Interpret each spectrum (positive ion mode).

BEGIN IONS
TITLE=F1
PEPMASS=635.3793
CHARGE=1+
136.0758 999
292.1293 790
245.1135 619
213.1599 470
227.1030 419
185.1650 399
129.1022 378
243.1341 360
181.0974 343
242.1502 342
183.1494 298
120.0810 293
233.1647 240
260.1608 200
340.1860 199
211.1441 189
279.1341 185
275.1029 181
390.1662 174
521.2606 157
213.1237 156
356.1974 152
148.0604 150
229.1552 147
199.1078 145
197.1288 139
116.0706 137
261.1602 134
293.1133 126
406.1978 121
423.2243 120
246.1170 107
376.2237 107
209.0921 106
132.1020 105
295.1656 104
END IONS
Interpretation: Fragments with one fitting formula: 136.0758 C8H10NO+, 132.1020 C6H14NO2+, 116.0706 C5H10NO2+. No formula scored well. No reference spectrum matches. RT 3.2 min.

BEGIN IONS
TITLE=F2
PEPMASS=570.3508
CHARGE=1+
358.1977 999 C16H28N3O6+
227.1029 934 C10H15N2O4+
136.0758 253 C8H10NO+
199.1079 245 C9H15N2O3+
211.1442 228 C11H19N2O2+
183.1494 218 C10H19N2O+
340.1871 200 C16H26N3O5+
229.1553 191 C11H21N2O3+
120.0811 181
526.3731 172
243.1344 169 C11H19N2O4+
129.1023 165
309.1564 142 C14H21N4O4+
359.2008 123
213.1602 109 C11H21N2O2+
197.1286 99 C10H17N2O2+
213.1234 92 C10H17N2O3+
185.1649 92 C10H21N2O+
439.2555 82 C21H35N4O6+ loss of C6H13NO2
277.1185 80 C14H17N2O4+
132.1021 80 C6H14NO2+
116.0707 76 C5H10NO2+
295.1652 70 C15H23N2O4+
344.1820 69 C15H26N3O6+
261.1450 67 C11H21N2O5+
199.1805 67 C11H23N2O+
201.1236 66 C9H17N2O3+
249.1235 65 C13H17N2O3+
110.0713 65 C5H8N3+
227.1758 59 C12H23N2O2+
215.1393 59 C10H19N2O3+
213.0868 56 C9H13N2O4+
228.1061 53
231.1129 51 C13H15N2O2+
341.2176 51
101.0711 50 C4H9N2O+
END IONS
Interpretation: Tentatively CC(C)CC(NC(=O)C(CC(C)C)NC(=O)C1CCCN1C(=O)C(N)C(C)C)C(=O)NC(CCC(=O)O)C(=O)O or a related isomer (C27H47N5O8, [M+H]+). RT 3.3 min.

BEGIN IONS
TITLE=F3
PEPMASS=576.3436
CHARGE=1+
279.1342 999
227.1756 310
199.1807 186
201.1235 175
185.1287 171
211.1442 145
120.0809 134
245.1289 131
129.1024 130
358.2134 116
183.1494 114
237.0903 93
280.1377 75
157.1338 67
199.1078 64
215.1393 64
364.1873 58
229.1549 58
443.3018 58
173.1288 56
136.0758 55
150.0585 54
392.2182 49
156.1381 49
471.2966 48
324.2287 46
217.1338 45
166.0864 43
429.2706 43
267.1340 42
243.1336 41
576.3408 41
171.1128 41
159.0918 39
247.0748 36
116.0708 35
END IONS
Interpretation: Fragments with one fitting formula: 173.1288 C8H17N2O2+, 157.1338 C8H17N2O+, 136.0758 C8H10NO+. Tentative formulas, best first: C34H46N3O5+ (score 0.30, explains 96%). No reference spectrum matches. RT 3.3 min.

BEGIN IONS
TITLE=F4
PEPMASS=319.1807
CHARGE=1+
120.0809 999
319.1809 932 precursor
105.0700 466 C8H9+
279.1707 201
144.0445 150 C9H6NO+ loss of C12H17N
233.1650 72
203.0817 71
132.1020 54
129.1023 35
126.0913 33
273.1240 33
274.1299 32
END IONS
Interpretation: Best ion formula, uncertain: C21H23N2O+. RT 3.4 min.

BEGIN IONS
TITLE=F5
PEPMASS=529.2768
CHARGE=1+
302.1504 999 C16H20N3O3+
159.0920 161 C10H11N2+
200.1396 143 C9H18N3O2+
303.1539 95
284.1974 93 C14H26N3O3+
205.0974 85 C11H13N2O2+
284.1034 75 C15H14N3O3+
171.1131 68 C8H15N2O2+
129.1025 66
227.1754 65 C12H23N2O2+
215.1395 63 C10H19N2O3+
120.0810 60
266.1868 60 C14H24N3O2+
199.1808 46 C11H23N2O+
110.0714 40 C5H8N3+
415.2307 39
360.1908 37
142.1228 36
183.1129 35
136.0758 34
229.1548 31
201.1236 30
END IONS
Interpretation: C26H37N6O6+; most likely C26H36N6O6 as [M+H]+. No structure assigned. RT 3.4 min.

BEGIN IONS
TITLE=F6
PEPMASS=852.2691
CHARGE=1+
185.0922 999 C8H13N2O3+
628.3305 910
398.1675 849
448.1830 735
347.1354 709
641.2211 681
479.1776 444
378.1300 381
497.2367 337
264.0980 309 C12H14N3O4+
159.0766 293 C6H11N2O3+
505.2055 287
716.2515 281 C31H38N7O13+ loss of C7H4O3
295.0930 272
137.0233 252 C7H5O3+
194.0450 248 C9H8NO4+
558.1826 203
469.2403 184
270.1093 165
287.1353 162 C11H19N4O5+
242.1134 160 C10H16N3O4+
380.1561 152
422.1672 146
365.1460 141
523.2145 136
580.2372 129
268.1294 128 C12H18N3O4+
166.0501 123 C8H8NO3+
430.1732 110 C20H24N5O6+
611.3041 104
672.2151 101 C30H34N5O13+ loss of C8H8N2O3
449.1866 96
642.2225 94
461.1671 93
659.2328 91
629.3333 83
END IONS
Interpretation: Best ion formula, uncertain: C38H42N7O16+. Class: Peptidomimetics. RT 3.5 min.
Candidates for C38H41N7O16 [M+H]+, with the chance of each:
- Bacillibactin E, CC1OC(=O)C(NC(=O)CNC(=O)c2cccc(O)c2O)C(C)OC(=O)C(NC(=O)CNC(=O)c2cccc(O)c2O)C(C)OC(=O)C1NC(=O)CNC(=O)c1cccnc1: 30%
- something else: 70%

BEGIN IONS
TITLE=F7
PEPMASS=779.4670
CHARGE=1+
211.1444 999 C11H19N2O2+
183.1494 480 C10H19N2O+
326.2078 465
664.4030 233 C32H54N7O8+ loss of C5H9NO2
636.4089 229
355.1985 210
426.2719 203
327.2024 182
454.2664 175
310.2127 152 C16H28N3O3+
116.0708 146 C5H10NO2+
337.1870 119
436.2556 97
409.2447 82
522.3283 73
646.3922 67 C32H52N7O7+ loss of C5H11NO3
229.1550 63 C11H21N2O3+
242.1137 63 C10H16N3O4+
551.3187 61 C26H43N6O7+
240.1710 55 C12H22N3O2+
478.3030 55
309.1927 47 C15H25N4O3+
155.0816 45 C7H11N2O2+
408.2613 45 C20H34N5O4+
779.4658 45 precursor
494.3343 44
268.1660 44 C13H22N3O3+
255.1705 41 C13H23N2O3+
159.0917 39
665.4056 38
381.2501 37
212.1484 35
397.2451 34
565.3343 32
523.3252 31
434.2393 30
END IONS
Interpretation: Best ion formula, uncertain: C37H63N8O10+. RT 3.5 min.

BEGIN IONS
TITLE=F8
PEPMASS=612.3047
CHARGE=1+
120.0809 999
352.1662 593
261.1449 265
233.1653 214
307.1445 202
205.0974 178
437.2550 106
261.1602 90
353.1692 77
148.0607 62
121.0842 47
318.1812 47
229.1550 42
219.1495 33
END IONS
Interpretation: Fragments with one fitting formula: 148.0607 C5H10NO4+. No formula scored well. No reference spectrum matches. RT 3.6 min.

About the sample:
Organism or sample type: Bacillus sp. BC15
MS platform: Q Exactive
This injection: method: C18 reverse phase, positive mode, Q Exactive; strain: Bacillus sp. BC15; medium: R2A; material: culture supernatant; extract: methanol-water (1:1)
Project: Populus trees 153 microbial isolates
Repository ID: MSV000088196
